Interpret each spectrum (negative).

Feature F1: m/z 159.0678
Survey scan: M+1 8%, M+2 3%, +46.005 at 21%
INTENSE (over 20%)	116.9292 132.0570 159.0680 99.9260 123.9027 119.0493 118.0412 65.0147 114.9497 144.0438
Ion C8H7N4-, likely [M-H]- of C8H8N4; structure open. Retention time: 19.9 min. CE 77.

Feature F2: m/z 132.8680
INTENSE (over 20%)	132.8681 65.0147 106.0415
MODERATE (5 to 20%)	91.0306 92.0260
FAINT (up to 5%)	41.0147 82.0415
No formula scored well. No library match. Retention time: 19.9 min. CE 77.

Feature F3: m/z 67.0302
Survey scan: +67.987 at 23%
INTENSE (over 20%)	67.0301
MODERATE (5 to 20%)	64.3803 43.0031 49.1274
The ion is C3H3N2-. A better scan would help confirm this. Retention time: 19.9 min. CE 77.

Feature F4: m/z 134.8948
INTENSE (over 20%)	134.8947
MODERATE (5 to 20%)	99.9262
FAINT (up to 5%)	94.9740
Reads as inorganic or metal-containing ion. A better scan would help confirm this. The spectrum may be mixed. Retention time: 19.9 min. CE 77.

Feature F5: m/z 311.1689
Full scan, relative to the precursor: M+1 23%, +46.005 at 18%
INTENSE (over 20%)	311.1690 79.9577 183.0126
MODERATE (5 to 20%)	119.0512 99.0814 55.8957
[M-H]- of C17H28O3S; probably C11-LAS, CCCCCCC(CCCC)c1ccc(S(=O)(=O)O)cc1 or a near isomer. Retention time: 19.9 min. CE 77.
Annotated peaks: 311.1690 = C17H27O3S- precursor | 183.0126 = C8H7O3S- | 119.0512 = C8H7O- | 99.0814 = C6H11O-
Structure candidates for C17H28O3S [M-H]-, most likely first: 0.23 C11-LAS, CCCCCCC(CCCC)c1ccc(S(=O)(=O)O)cc1 | 0.11 4-undecan-3-ylbenzenesulfonic acid, CCCCCCCCC(CC)c1ccc(S(=O)(=O)O)cc1 | 0.03 4-undecan-2-ylbenzenesulfonic acid, CCCCCCCCCC(C)c1ccc(S(=O)(=O)O)cc1 | 0.63 other

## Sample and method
Sample origin: Escherichia coli
Instrument: Thermo Orbitrap Exploris 240
Treatment: untreated growth control
Time: 4 h
Material: bacterial cell pellet
Strain: clinical isolate
Data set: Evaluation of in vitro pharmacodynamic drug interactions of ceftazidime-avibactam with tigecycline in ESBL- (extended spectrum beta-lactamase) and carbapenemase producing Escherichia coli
